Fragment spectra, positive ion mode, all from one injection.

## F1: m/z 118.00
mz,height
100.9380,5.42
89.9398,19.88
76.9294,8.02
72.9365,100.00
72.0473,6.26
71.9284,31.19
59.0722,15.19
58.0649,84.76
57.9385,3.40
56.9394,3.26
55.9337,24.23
Reads as inorganic or metal-containing ion. RT = 0.9 min

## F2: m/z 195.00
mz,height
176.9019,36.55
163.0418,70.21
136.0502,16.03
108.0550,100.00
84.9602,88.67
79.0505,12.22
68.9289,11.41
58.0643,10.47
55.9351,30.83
Reads as inorganic or metal-containing ion. This scan alone may not settle the call. RT = 0.9 min

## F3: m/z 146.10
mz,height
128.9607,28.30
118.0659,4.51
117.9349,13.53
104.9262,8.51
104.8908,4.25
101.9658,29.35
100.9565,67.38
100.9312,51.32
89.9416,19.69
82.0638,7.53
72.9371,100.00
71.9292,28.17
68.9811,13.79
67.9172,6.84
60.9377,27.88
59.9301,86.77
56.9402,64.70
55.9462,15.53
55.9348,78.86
Reads as inorganic or metal-containing ion. RT = 0.9 min

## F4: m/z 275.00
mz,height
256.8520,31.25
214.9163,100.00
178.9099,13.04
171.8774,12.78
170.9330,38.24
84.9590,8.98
Reads as inorganic or metal-containing ion. RT = 0.9 min

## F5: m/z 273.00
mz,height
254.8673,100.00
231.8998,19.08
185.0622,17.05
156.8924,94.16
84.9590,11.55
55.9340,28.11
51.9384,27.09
Reads as inorganic or metal-containing ion. This scan alone may not settle the call. RT = 0.9 min

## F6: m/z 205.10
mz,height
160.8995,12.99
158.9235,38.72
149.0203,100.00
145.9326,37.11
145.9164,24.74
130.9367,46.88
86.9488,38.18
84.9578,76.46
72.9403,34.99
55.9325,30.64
Reads as inorganic or metal-containing ion. This scan alone may not settle the call. RT = 0.9 min

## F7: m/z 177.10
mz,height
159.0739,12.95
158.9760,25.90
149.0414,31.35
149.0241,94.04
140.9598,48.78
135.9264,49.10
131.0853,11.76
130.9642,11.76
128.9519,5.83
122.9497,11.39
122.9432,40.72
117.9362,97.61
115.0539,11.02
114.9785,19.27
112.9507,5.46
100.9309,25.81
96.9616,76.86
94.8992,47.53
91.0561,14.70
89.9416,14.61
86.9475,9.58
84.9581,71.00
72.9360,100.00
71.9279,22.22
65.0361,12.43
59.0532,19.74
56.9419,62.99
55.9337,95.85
Reads as inorganic or metal-containing ion. This scan alone may not settle the call. RT = 0.9 min

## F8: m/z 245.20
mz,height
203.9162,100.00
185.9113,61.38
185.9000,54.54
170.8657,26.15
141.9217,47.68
Reads as inorganic or metal-containing ion. This scan alone may not settle the call. RT = 0.9 min

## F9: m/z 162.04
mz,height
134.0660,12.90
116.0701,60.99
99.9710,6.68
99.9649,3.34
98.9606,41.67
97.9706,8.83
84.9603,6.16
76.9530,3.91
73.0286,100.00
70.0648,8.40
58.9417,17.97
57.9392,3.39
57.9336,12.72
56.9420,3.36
No confident formula. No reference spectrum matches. RT = 0.9 min

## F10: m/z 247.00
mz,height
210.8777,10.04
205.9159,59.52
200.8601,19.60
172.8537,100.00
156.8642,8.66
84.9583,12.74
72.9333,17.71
Reads as inorganic or metal-containing ion. This scan alone may not settle the call. RT = 0.9 min

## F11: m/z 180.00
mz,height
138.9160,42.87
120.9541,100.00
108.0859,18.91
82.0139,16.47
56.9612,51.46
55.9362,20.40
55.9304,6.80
Reads as inorganic or metal-containing ion. This scan alone may not settle the call. The spectrum may be mixed. RT = 0.9 min

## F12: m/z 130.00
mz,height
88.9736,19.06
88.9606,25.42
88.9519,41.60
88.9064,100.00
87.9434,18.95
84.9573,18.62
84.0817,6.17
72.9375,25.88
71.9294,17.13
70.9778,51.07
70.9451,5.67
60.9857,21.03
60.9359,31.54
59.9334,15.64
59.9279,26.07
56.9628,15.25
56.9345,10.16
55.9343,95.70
Reads as inorganic or metal-containing ion. RT = 0.9 min

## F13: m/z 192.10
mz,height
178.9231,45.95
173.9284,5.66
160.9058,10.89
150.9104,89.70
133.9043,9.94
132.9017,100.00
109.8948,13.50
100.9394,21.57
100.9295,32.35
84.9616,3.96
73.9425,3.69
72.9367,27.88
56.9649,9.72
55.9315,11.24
Reads as inorganic or metal-containing ion. RT = 0.9 min

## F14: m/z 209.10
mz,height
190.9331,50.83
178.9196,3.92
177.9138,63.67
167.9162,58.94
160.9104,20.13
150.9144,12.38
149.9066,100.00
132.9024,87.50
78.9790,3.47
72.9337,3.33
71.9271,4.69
Reads as inorganic or metal-containing ion. RT = 0.9 min

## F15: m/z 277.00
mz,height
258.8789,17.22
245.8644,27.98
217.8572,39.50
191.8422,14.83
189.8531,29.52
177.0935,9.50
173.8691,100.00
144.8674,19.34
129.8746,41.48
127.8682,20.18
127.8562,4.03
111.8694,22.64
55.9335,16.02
Reads as inorganic or metal-containing ion. RT = 0.9 min

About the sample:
Mass spectrometer: ABI Sciex 5600 TripleTOF
Preparation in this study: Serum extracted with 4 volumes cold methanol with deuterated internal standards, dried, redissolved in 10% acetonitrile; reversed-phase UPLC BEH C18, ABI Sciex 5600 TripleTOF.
Run type: standard
Sample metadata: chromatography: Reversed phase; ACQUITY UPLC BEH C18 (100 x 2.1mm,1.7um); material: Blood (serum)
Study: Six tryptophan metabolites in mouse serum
